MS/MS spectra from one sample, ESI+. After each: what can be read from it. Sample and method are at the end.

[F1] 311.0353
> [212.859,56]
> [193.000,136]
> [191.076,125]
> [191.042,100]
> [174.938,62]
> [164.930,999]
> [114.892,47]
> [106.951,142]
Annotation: Likely inorganic or metal-containing ion. The spectrum may be mixed. It comes off at 36 s. CE 32.

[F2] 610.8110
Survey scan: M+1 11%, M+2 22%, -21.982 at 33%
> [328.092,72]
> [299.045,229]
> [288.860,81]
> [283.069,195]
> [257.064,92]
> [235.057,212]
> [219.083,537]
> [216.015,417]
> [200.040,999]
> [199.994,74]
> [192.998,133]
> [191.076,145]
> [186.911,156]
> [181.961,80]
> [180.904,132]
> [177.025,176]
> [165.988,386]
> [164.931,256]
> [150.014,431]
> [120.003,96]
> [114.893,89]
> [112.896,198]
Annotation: Likely inorganic or metal-containing ion. A better scan would help confirm this. It comes off at 36 s. CE 32.

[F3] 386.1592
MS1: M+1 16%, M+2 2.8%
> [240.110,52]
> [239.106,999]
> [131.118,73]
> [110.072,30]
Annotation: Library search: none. Ranked ion formulas (unconfirmed): C15H25N5O5P+ (84% of fragment height). Small ions: 131.118 C6H15N2O+. It comes off at 39 s. CE 32.

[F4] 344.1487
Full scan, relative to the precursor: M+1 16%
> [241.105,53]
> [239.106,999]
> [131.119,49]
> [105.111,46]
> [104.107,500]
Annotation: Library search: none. Ranked ion formulas (unconfirmed): C19H22NO5+ (56% of fragment height). Assuming C19H22NO5+: main product ions: 239.106 C16H15O2+, 104.107 C5H14NO+. It comes off at 38 s. CE 32.

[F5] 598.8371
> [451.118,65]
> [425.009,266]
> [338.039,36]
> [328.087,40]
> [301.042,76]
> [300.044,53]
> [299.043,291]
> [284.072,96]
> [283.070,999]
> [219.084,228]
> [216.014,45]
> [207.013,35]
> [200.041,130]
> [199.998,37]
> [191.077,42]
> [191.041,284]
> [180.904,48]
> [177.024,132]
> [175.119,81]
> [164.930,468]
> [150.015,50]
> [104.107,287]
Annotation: Likely inorganic or metal-containing ion. A better scan would help confirm this. It comes off at 37 s. CE 32.

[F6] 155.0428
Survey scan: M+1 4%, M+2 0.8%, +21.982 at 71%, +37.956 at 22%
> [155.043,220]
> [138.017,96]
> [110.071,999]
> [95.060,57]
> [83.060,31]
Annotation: Ion formula C4H8N2NaO3+; adduct and structure open. Some main peaks are unassigned, so the spectrum may be mixed. It comes off at 37 s. CE 32.

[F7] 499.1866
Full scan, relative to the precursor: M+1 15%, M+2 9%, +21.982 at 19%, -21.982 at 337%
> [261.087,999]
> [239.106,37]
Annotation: Tentative composition C16H36N4NaO8S2+. It comes off at 38 s. CE 32.

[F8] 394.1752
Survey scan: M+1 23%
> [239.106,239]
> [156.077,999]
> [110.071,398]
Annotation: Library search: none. Ranked ion formulas (unconfirmed): C22H24N3O4+ (80% of fragment height). Small ions: 156.077 C6H10N3O2+, 110.071 C5H8N3+. It comes off at 38 s. CE 32.

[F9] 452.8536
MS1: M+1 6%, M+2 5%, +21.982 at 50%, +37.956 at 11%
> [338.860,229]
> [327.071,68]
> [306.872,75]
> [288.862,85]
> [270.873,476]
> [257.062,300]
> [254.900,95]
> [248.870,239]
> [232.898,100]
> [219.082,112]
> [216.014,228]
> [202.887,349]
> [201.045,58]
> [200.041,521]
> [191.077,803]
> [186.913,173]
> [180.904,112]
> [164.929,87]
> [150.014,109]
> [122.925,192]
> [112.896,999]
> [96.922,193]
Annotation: Likely inorganic or metal-containing ion. It comes off at 36 s. CE 32.

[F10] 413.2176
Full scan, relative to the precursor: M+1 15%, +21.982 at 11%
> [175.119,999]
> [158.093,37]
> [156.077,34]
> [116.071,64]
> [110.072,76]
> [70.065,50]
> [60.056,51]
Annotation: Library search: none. Ranked ion formulas (unconfirmed): C22H29N4O4+ (86% of fragment height). Small ions: 116.071 C5H10NO2+, 110.072 C5H8N3+. It comes off at 38 s. CE 32.

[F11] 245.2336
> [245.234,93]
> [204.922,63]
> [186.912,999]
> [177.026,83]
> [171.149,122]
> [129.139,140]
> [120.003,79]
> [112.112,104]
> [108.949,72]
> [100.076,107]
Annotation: Ion formula C12H29N4O+; adduct and structure open. Some main peaks are unassigned, so the spectrum may be mixed. The spectrum may be mixed. It comes off at 36 s. CE 32.

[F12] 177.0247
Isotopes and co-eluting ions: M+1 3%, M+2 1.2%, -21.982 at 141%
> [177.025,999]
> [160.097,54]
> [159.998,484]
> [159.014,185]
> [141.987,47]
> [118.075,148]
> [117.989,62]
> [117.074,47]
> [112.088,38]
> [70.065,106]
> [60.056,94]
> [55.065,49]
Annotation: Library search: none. No formula scored well. Losses from the precursor: NH3 to 159.998, H2O to 159.014. It comes off at 37 s. CE 32.

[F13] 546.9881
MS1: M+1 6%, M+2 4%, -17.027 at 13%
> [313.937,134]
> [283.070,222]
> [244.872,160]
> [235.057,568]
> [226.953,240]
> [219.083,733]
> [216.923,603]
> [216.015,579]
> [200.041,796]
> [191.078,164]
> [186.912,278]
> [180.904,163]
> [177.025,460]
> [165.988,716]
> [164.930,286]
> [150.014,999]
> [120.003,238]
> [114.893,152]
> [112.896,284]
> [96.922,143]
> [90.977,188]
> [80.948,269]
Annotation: Likely inorganic or metal-containing ion. A better scan would help confirm this. It comes off at 36 s. CE 32.

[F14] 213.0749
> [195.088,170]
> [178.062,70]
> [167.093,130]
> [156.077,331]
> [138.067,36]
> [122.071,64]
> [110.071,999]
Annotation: Tentatively Arginine, NC(N)=NCCCC(N)C(=O)O (C6H14N4O2, [M+K]+). Likely class: Carboxylic acids and derivatives. This ion alone may not settle the call. The spectrum may be mixed. It comes off at 37 s. CE 32.
Peak formulas, by exact mass: 156.077 C6H10N3O2+ (H4KN lost) | 122.071 C6H8N3+ (H6KNO2 lost) | 110.071 C5H8N3+ (CH6KNO2 lost)

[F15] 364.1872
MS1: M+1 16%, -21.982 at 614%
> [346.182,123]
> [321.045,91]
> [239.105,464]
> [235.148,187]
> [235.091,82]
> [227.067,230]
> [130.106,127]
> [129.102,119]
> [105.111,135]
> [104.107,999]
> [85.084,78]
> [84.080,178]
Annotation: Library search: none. No formula scored well. Small ions: 129.102 C6H13N2O+, 104.107 C5H14NO+, 84.080 C5H10N+. It comes off at 38 s. CE 32.

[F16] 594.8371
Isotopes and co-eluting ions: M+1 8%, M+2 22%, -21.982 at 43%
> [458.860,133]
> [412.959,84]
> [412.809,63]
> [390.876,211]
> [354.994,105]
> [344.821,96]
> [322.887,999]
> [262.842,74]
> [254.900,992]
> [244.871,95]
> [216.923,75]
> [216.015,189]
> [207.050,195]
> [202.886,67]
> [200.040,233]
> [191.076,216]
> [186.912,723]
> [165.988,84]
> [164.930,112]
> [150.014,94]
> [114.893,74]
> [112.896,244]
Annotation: Likely inorganic or metal-containing ion. It comes off at 36 s. CE 32.

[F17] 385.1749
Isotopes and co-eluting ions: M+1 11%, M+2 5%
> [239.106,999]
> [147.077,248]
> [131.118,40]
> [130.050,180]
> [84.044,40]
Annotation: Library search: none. Ranked ion formulas (unconfirmed): C15H26N6O4P+ (95% of fragment height); C21H25N2O5+ (90% of fragment height). Small ions: 147.077 C5H11N2O3+, 130.050 C5H8NO3+. It comes off at 38 s. CE 32.

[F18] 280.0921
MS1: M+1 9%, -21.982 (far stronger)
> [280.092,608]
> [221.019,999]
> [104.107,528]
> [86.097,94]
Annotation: [M+Na]+ of C8H20NO6P, probably Glycero-3-phosphocholine, C[N+](C)(C)CCOP(=O)([O-])OCC(O)CO. Likely class: Glycerophospholipids. It comes off at 39 s. CE 32.
Chance of each structure for C8H20NO6P [M+Na]+: Glycero-3-phosphocholine, C[N+](C)(C)CCOP(=O)([O-])OCC(O)CO, p=0.80 | other, p=0.20
Peak formulas, by exact mass: 280.092 C8H20NNaO6P+ (precursor) | 221.019 C5H11NaO6P+ (C3H9N lost) | 104.107 C5H14NO+ choline | 86.097 C5H12N+ (C3H8NaO6P lost)

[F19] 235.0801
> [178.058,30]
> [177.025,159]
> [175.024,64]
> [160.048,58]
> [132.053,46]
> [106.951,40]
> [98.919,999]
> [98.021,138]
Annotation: Ion formula C8H12N4NaO3+; adduct and structure open. This ion alone may not settle the call. The spectrum may be mixed. It comes off at 36 s. CE 32.

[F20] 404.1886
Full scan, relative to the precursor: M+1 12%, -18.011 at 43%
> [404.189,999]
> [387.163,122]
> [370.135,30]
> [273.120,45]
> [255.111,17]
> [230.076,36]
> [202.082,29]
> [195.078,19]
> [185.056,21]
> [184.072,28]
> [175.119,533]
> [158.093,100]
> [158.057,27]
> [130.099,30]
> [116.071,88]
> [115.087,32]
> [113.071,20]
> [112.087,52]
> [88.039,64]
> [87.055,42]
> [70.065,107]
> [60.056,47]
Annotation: [M+H]+ of C14H25N7O7; a weak lead is Asn-Asp-Arg, NC(=O)CC(N)C(=O)NC(CC(=O)O)C(=O)NC(CCCN=C(N)N)C(=O)O or something close to it. Likely class: Polypeptides. It comes off at 38 s. CE 32.
Chance of each structure for C14H25N7O7 [M+H]+: Asn-Asp-Arg, NC(=O)CC(N)C(=O)NC(CC(=O)O)C(=O)NC(CCCN=C(N)N)C(=O)O, p=0.41 | other, p=0.59
Peak formulas, by exact mass: 404.189 C14H26N7O7+ (precursor) | 387.163 C14H23N6O7+ (NH3 lost) | 273.120 C10H17N4O5+ (C4H9N3O2 lost) | 202.082 C7H12N3O4+ | 184.072 C7H10N3O3+ | 175.119 C6H15N4O2+ | 158.093 C6H12N3O2+ | 158.057 C5H8N3O3+ | 116.071 C5H10NO2+ | 115.087 C5H11N2O+ | 112.087 C5H10N3+ | 88.039 C3H6NO2+ | 87.055 C3H7N2O+ | 70.065 C4H8N+

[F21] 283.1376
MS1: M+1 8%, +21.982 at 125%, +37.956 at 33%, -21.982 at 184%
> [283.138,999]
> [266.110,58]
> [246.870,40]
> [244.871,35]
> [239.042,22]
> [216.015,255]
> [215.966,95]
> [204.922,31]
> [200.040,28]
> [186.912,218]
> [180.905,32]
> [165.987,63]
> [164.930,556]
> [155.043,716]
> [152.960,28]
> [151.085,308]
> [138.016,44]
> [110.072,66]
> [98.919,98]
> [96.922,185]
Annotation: Ion formula C10H20N4NaO4+; adduct and structure open. This ion alone may not settle the call. It comes off at 36 s. CE 32.

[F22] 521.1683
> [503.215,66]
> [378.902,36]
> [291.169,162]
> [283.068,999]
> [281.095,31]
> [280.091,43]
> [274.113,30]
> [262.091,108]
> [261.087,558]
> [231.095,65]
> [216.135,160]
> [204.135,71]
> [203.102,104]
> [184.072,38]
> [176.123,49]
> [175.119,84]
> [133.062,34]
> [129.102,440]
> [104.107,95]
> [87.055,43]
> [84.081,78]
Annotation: The ion at 261.087 would be the monomer if this is a proton-bound dimer. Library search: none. No formula scored well. Small ions: 129.102 C6H13N2O+, 104.107 C5H14NO+, 84.081 C5H10N+. It comes off at 39 s. CE 32.

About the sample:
Instrument: Thermo Q Exactive HF-X Orbitrap
Run type: pooled QC
Run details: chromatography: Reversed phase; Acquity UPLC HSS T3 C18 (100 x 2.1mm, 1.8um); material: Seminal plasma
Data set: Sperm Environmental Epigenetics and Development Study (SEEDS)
